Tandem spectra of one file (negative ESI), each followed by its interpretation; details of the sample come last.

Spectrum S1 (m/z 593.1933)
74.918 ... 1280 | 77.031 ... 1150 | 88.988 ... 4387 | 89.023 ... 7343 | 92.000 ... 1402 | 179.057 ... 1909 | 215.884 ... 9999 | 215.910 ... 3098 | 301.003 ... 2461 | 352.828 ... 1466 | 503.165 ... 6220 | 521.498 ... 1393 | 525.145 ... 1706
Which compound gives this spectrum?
Fragments: 525.145 C20H29O16-, 301.003 C7H9O13-, 89.023 C3H5O3-, 88.988 C2HO4-. Ion formula probably C21H37O19-. It comes off at 106 s. Energy setting: 40.

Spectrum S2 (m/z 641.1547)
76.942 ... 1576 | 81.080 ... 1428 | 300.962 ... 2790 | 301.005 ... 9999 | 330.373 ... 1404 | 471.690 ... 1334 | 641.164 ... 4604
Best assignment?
The ion is C22H34NaO20-. Another ion of the same compound would help confirm this. It comes off at 105 s. Energy setting: 40.

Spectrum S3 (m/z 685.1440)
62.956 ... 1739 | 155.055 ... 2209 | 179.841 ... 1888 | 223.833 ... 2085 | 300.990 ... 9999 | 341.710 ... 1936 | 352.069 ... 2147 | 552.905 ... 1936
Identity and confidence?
Ion formula probably C32H29O17-. A better scan would help confirm this. It comes off at 107 s. Energy setting: 40.

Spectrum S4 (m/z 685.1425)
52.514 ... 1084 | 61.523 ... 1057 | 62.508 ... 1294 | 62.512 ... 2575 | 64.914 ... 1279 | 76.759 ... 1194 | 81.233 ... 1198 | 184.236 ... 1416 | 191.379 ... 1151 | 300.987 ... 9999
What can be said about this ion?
Ion formula probably C32H29O17-. A better scan would help confirm this. Much of the strong signal is not assigned to this ion. It comes off at 108 s. Energy setting: 40.

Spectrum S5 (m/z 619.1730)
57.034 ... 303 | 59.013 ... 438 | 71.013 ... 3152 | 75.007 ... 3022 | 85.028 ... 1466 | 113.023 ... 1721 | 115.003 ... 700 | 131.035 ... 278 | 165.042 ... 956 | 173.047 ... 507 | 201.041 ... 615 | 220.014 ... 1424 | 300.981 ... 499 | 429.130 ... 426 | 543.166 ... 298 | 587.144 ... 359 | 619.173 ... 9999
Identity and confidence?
Neutral losses: CH4O to 587.144. Formula: undetermined. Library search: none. It comes off at 107 s. Energy setting: 40.

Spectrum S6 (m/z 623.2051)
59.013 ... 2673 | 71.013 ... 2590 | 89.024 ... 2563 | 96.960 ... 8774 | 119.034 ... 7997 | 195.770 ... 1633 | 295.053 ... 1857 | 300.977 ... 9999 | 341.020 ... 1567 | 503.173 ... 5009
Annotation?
Formula: undetermined. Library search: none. It comes off at 100 s. Energy setting: 40.

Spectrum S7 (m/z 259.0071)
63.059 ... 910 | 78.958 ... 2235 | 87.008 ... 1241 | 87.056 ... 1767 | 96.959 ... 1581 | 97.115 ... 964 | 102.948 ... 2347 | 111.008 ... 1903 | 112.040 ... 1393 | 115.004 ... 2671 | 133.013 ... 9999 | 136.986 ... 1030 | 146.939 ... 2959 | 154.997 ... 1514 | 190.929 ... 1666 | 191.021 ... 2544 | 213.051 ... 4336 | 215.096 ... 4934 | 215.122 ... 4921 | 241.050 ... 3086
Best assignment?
The ion is C7H8NaO9-. Another ion of the same compound would help confirm this. Much of the strong signal is not assigned to this ion. The spectrum may be mixed. It comes off at 107 s. Energy setting: 40.

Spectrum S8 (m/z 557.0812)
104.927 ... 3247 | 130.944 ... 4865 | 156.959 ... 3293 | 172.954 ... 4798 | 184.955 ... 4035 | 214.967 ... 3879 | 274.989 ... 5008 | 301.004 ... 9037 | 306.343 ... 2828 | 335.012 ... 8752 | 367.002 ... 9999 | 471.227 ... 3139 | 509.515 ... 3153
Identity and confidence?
Reads as inorganic or metal-containing ion. A better scan would help confirm this. Estimated probability 0.78. It comes off at 105 s. Energy setting: 40.

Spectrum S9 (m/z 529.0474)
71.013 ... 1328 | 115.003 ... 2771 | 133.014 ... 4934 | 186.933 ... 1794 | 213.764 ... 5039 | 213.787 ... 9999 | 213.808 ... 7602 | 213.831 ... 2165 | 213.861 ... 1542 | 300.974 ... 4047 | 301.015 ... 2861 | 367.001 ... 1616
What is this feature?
Reads as inorganic or metal-containing ion. Estimated probability 0.65. It comes off at 101 s. Energy setting: 40.

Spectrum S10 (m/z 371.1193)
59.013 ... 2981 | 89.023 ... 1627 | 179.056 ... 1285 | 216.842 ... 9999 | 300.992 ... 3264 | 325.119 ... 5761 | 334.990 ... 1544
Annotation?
Ion formula probably C13H23O12-. It comes off at 108 s. Energy setting: 40.

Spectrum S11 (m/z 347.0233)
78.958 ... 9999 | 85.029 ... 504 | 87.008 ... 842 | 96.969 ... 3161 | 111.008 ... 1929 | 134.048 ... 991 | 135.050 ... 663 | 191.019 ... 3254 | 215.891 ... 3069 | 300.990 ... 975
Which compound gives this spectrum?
Likely magnesium adduct ion: MgC8H16O11Cl-. Estimated probability 0.50. The spectrum may be mixed. It comes off at 110 s. Energy setting: 40.

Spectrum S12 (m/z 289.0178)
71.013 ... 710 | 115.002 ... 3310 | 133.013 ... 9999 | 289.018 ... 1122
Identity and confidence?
Main product ions: 133.013 C4H5O5-, 115.002 C4H3O4-, 71.013 C3H3O2-. Ion formula probably C10H9O10-. Estimated probability 0.56. It comes off at 106 s. Energy setting: 40.
Ranked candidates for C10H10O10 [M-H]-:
O=CCC1(O)CC(=O)OC(C(=O)O)CC(=O)OOC1=O: 10%
1,4,7,10,13-pentaoxacyclopentadecane-2,5,8,11,14-pentone, O=C1COC(=O)COC(=O)COC(=O)COC(=O)CO1: 4%
something else: 86%

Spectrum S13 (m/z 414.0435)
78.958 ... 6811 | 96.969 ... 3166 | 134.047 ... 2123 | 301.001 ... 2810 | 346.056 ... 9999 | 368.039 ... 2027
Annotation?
Ion formula probably C11H14N5NaO9P-. Another ion of the same compound would help confirm this. It comes off at 107 s. Energy setting: 40.

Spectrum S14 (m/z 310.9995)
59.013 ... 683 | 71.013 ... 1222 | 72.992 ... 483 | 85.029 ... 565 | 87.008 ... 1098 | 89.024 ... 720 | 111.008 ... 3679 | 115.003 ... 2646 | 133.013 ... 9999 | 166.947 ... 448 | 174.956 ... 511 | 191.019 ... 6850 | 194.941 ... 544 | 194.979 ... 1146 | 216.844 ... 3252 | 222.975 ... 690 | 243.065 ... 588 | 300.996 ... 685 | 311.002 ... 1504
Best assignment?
Tentative formulas, best first: C9H12O8PS- (65% of fragment height). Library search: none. The spectrum may be mixed. It comes off at 106 s. Energy setting: 40.

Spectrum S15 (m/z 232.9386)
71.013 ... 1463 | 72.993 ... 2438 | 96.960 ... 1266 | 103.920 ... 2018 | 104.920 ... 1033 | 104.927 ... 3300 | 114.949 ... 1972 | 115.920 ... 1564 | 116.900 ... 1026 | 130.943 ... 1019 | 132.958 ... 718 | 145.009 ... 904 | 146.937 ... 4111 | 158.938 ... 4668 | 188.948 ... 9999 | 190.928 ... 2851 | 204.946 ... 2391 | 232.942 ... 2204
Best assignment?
Reads as inorganic or metal-containing ion. Estimated probability 0.80. It comes off at 103 s. Energy setting: 40.

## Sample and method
Species: Triticum aestivum
Acquired on: Thermo Q Exactive HF-X Orbitrap
Extract: 80% methanol
Material: grain
Strain: Zhoumai 22
Method: negative polarity, C18
Sample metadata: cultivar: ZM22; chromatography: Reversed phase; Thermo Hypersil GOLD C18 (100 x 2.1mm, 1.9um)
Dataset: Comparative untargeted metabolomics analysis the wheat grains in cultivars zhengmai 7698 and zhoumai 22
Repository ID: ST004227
